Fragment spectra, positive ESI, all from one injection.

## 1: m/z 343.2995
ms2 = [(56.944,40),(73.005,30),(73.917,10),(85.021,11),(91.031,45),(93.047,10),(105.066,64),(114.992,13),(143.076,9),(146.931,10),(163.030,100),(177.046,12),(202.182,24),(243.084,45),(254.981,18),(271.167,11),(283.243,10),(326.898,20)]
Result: Not annotated. Retention 3425 s.

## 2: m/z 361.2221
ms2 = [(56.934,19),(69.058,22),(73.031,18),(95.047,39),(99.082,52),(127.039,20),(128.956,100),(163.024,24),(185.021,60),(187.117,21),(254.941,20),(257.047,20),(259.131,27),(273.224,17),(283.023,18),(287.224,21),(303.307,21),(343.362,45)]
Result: Unknown. Retention 3425 s.

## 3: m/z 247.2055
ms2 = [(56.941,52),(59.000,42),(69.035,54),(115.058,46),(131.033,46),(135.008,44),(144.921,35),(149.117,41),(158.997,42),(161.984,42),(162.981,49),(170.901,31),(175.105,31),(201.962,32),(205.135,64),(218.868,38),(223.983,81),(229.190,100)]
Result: No annotation. Retention 3426 s.

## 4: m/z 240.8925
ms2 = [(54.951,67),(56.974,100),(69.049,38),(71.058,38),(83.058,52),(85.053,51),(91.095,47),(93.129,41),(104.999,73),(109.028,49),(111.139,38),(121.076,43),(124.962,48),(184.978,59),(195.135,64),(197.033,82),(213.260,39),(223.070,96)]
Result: No annotation. Retention 3426 s.

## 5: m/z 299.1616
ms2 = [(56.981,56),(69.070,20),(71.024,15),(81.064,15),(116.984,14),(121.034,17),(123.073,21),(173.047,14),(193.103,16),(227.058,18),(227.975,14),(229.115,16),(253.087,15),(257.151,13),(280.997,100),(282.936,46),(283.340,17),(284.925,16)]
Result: Tentative composition C17H24NaO3+. This ion alone may not settle the call. Retention 3426 s.

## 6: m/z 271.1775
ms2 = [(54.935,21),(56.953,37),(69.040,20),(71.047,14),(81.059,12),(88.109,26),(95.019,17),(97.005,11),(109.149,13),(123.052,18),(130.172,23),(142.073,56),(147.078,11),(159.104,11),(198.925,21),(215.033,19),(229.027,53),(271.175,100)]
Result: No confident match or formula. Retention 3426 s.

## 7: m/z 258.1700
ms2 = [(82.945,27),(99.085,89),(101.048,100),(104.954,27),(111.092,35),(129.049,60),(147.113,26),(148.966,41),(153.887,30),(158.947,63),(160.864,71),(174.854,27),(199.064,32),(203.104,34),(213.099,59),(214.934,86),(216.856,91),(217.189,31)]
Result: Tentative composition C13H24NO4+. Some main peaks are unassigned, so the spectrum may be mixed. Retention 3428 s.

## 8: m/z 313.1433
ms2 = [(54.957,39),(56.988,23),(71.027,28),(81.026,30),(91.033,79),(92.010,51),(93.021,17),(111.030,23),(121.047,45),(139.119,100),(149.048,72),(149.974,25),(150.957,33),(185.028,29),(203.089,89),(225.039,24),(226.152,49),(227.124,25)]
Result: Tentative composition C19H21O4+. This scan alone may not settle the call. Some main peaks are unassigned, so the spectrum may be mixed. Retention 3429 s.

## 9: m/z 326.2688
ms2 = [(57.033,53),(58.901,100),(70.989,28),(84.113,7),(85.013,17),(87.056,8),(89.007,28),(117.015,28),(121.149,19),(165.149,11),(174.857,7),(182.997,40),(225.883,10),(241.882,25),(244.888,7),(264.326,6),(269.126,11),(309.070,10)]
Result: Tentative composition C19H36NO3+. Some main peaks are unassigned, so the spectrum may be mixed. Retention 3430 s.

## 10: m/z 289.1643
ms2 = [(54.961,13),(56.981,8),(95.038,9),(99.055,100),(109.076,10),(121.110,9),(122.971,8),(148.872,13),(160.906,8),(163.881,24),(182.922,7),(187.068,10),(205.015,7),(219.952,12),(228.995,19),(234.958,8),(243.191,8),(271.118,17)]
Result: Tentative composition C14H25O6+. This ion alone may not settle the call. Some main peaks are unassigned, so the spectrum may be mixed. Retention 3430 s.

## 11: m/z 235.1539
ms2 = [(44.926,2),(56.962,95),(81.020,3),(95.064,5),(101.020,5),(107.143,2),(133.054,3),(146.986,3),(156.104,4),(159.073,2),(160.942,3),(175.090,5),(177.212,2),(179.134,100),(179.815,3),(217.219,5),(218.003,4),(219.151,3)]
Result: Ion formula C11H23O5+; adduct and structure open. This scan alone may not settle the call. Retention 3431 s.

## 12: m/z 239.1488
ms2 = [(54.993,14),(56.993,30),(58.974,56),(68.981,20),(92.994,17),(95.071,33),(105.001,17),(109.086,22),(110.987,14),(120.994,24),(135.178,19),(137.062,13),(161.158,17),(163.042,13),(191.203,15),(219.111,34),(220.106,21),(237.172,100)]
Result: Not annotated. Retention 3431 s.

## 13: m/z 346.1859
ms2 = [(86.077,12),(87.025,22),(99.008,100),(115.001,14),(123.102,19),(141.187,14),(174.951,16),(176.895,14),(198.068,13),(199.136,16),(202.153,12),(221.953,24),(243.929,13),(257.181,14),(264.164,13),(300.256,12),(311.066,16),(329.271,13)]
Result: Tentative composition C16H28NO7+. Retention 3431 s.

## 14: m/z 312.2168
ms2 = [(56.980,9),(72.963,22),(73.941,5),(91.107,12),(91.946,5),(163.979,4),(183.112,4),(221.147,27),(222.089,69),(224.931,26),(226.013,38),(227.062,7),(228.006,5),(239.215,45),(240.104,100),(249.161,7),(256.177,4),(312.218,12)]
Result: Tentative composition C17H30NO4+. This ion alone may not settle the call. Some main peaks are unassigned, so the spectrum may be mixed. Retention 3432 s.

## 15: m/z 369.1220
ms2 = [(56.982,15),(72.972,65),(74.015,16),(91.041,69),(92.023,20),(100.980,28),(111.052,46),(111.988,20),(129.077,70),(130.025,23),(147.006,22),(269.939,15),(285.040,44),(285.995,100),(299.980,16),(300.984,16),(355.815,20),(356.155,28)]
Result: No confident match or formula. Retention 3432 s.

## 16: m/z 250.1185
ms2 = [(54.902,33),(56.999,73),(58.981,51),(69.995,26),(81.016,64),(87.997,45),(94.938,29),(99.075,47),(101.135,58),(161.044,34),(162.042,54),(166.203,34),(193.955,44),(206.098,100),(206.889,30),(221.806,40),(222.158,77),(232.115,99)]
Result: No annotation. Retention 3432 s.

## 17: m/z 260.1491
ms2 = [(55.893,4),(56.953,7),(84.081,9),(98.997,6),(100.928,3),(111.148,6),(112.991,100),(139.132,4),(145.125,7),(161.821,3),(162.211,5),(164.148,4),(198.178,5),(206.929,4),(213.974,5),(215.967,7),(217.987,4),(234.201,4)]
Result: Tentative composition C12H22NO5+. Some main peaks are unassigned, so the spectrum may be mixed. Retention 3432 s.

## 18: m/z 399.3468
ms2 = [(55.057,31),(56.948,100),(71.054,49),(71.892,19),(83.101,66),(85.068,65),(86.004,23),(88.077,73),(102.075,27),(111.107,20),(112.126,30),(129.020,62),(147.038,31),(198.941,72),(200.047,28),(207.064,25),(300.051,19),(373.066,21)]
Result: Tentative composition C24H47O4+. Some main peaks are unassigned, so the spectrum may be mixed. Retention 3433 s.

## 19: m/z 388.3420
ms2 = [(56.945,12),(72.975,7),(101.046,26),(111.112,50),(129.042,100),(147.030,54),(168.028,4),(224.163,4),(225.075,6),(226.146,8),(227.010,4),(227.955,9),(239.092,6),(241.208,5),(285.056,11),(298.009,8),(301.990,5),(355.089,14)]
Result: Tentative composition C22H46NO4+. Retention 3433 s.

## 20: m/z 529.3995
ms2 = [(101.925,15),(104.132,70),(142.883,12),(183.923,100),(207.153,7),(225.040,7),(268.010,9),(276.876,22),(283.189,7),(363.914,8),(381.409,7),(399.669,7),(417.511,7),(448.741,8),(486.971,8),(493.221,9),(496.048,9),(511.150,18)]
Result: Tentative composition C32H53N2O4+. This scan alone may not settle the call. Some main peaks are unassigned, so the spectrum may be mixed. Retention 3433 s.

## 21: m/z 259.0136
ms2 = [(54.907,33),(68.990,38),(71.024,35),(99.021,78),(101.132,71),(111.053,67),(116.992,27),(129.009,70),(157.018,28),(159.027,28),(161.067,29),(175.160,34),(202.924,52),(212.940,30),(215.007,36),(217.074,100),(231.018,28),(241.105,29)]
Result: Losses from the precursor: CO to 231.018. Retention 3433 s.

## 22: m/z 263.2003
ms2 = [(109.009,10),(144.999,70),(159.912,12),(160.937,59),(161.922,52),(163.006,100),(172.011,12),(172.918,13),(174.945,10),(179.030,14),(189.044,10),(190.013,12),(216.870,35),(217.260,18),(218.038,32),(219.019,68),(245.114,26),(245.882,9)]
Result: Unknown. Retention 3433 s.

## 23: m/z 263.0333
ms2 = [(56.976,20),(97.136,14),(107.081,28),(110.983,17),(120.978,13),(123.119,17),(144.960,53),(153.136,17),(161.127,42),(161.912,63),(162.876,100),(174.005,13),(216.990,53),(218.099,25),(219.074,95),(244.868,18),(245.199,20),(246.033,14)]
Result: Losses from the precursor: C2H6O to 216.990. Retention 3434 s.

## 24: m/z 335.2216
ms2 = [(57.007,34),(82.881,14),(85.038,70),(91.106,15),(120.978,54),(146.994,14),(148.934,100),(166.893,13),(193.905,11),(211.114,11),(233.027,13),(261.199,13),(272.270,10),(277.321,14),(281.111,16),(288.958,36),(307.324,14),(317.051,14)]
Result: Tentative composition C20H31O4+. Retention 3434 s.

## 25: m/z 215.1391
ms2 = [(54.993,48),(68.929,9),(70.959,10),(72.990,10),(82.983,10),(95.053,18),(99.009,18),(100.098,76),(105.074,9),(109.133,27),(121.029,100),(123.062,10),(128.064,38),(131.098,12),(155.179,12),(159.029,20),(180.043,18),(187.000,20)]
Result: Tentative composition C10H19N2O3+. Retention 3434 s.

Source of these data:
Species: Homo sapiens
MS platform: Orbitrap Eclipse
Preparation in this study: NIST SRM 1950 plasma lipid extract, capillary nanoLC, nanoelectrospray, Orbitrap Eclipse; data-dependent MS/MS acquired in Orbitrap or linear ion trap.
Run details: method: MS/MS in quadrupole linear ion trap; material: plasma (NIST SRM 1950 reference material)
Title: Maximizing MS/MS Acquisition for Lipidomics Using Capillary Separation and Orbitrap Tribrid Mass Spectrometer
